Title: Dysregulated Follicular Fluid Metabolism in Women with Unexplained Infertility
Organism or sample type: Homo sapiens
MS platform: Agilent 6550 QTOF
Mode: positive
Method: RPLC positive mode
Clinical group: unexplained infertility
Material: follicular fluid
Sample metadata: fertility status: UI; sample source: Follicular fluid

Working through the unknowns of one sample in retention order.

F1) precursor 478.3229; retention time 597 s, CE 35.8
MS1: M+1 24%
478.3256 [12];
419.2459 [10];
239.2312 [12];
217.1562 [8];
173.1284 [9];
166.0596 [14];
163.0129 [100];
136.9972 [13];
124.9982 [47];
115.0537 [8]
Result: Small ions: 115.0537 C9H7+.

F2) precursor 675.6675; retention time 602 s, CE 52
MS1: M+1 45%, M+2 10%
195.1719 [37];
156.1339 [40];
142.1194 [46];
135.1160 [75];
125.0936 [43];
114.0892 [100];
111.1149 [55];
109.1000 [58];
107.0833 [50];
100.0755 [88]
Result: Best ion formula, uncertain: C44H87N2O2+. Another ion of the same compound would help confirm this. Some main peaks are unassigned, so the spectrum may be mixed.

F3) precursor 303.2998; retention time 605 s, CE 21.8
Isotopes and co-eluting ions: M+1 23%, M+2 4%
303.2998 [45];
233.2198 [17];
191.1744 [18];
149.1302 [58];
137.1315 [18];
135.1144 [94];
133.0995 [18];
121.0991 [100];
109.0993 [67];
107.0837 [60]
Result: No annotation.
